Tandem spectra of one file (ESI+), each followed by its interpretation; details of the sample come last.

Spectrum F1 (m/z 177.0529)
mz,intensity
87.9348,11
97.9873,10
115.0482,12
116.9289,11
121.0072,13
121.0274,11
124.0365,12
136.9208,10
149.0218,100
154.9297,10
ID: Likely Monoethyl phthalate, CCOC(=O)c1ccccc1C(=O)O (C10H10O4, [M+H-H2O]+). A better scan would help confirm this. tR 278 s.
Peaks: 121.0274 C7H5O2+ (piece *c1ccccc1C(=O)O); 149.0218 C8H5O3+ loss of C2H4
Chance of each structure for C10H10O4 [M+H-H2O]+: Monoethyl phthalate, CCOC(=O)c1ccccc1C(=O)O, p=78%; other, p=22%

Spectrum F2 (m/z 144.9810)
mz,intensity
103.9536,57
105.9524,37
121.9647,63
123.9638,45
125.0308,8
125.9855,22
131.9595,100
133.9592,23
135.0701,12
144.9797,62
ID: Reads as inorganic or metal-containing ion. tR 366 s.

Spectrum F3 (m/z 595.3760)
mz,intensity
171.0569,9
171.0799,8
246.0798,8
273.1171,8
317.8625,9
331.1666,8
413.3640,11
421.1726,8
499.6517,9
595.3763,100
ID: Ion formula probably C31H56NaO9+. Another ion of the same compound would help confirm this. tR 386 s.

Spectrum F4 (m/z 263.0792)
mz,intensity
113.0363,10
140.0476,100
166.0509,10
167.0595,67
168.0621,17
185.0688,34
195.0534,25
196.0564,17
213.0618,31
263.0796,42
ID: Tentatively CCOC(=O)c1cc2c3ccccc3nc-2c[nH]1 (C14H12N2O2, [M+Na]+). tR 313 s.
Peaks: 167.0595 C11H7N2+ loss of C3H5NaO2; 213.0618 C10H10N2NaO2+ loss of C4H2; 263.0796 C14H12N2NaO2+ (precursor)
Chance of each structure for C14H12N2O2 [M+Na]+: CCOC(=O)c1cc2c3ccccc3nc-2c[nH]1, p=56%; CCOC(=O)c1cc2c(cn1)[nH]c1ccccc12, p=5%; other, p=39%

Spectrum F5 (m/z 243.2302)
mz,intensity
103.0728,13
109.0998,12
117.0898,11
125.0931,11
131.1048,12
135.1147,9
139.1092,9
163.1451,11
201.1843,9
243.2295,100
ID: Ion C15H31O2+, likely [M+H]+ of C15H30O2; structure open. tR 435 s.

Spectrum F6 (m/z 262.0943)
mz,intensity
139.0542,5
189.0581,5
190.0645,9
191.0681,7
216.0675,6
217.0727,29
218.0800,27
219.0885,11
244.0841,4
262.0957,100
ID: Ion formula probably C16H12N3O+. A better scan would help confirm this. tR 154 s.
Peaks: 139.0542 C11H7+; 190.0645 C14H8N+ loss of C2H4N2O; 217.0727 C15H9N2+ loss of CH3NO; 219.0885 C15H11N2+ loss of HNCO; 244.0841 C16H10N3+ loss of H2O; 262.0957 C16H12N3O+ (precursor)
Chance of each structure for C16H11N3O [M+H]+: 10H-indolo[3,2-b]quinoline-11-carboxamide, NC(=O)c1c2ccccc2nc2c1[nH]c1ccccc12, p=16%; other, p=84%

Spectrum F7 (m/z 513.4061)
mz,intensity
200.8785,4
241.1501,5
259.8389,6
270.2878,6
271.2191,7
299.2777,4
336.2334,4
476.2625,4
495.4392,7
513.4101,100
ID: Ion formula probably C28H58NaO6+. Another ion of the same compound would help confirm this. tR 519 s.

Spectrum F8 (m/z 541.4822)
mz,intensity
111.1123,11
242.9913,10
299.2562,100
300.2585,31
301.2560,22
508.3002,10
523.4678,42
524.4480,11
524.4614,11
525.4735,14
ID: Ion formula probably C33H65O5+. tR 552 s.
Peaks: 299.2562 C18H35O3+; 523.4678 C33H63O4+ loss of H2O

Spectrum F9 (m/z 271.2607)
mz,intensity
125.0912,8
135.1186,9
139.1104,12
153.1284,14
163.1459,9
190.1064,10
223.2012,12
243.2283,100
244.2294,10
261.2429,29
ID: Ion C17H35O2+, likely [M+H]+ of C17H34O2; structure open. tR 510 s.
Peaks: 139.1104 C9H15O+; 243.2283 C15H31O2+ loss of C2H4
Chance of each structure for C17H34O2 [M+H]+: Ethyl pentadecanoate, CCCCCCCCCCCCCCC(=O)OCC, p=48%; other, p=52%

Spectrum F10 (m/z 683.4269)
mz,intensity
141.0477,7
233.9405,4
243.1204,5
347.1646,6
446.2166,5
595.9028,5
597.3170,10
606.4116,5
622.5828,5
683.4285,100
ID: Ion formula probably C35H64NaO11+. Another ion of the same compound would help confirm this. tR 385 s.

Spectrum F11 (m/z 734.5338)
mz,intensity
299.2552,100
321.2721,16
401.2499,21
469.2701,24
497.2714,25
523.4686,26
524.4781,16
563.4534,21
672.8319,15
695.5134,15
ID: Ion formula probably C39H77NO9P+. tR 570 s.
Peaks: 299.2552 C18H35O3+; 523.4686 C33H63O4+; 524.4781 C36H62NO+; 695.5134 C37H76O9P+ loss of C2HN

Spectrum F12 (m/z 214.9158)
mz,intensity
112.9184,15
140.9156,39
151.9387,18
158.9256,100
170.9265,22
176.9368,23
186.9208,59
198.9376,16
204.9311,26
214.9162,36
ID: Reads as inorganic or metal-containing ion. A better scan would help confirm this. tR 599 s.

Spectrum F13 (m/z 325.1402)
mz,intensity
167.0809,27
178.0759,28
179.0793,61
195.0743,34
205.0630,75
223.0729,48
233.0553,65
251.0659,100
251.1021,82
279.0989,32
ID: Ion formula probably C20H21O4+. A better scan would help confirm this. Much of the strong signal is not assigned to this ion. tR 355 s.

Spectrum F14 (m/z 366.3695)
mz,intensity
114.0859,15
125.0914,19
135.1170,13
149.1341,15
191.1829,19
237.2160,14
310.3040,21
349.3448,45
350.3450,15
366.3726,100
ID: Ion formula probably C24H48NO+. A better scan would help confirm this. tR 544 s.

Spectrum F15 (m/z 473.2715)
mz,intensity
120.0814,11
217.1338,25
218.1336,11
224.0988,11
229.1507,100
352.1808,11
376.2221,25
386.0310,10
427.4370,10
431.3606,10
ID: Ion formula probably C25H37N4O5+. A better scan would help confirm this. tR 185 s.
Peaks: 120.0814 C8H10N+; 217.1338 C13H17N2O+; 229.1507 C11H21N2O3+; 352.1808 C17H26N3O5+; 376.2221 C20H30N3O4+ loss of C5H7NO
Chance of each structure for C25H36N4O5 [M+H]+: CCC(C)C(NC(=O)C1CCCN1C(=O)C(Cc1ccccc1)NC(=O)C1CCCN1)C(=O)O (in silico), p=12%; other, p=88%

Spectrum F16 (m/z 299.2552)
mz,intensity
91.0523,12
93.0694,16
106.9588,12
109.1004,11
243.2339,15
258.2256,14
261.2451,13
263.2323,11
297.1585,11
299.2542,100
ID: Ion formula probably C18H35O3+. Possibly formed in the source. tR 547 s.

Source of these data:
Organism or sample type: Cutibacterium acnes
Mass spectrometer: maXis
Study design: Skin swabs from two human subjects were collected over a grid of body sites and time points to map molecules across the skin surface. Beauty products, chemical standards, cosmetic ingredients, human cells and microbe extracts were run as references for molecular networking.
Medium: LB
Project: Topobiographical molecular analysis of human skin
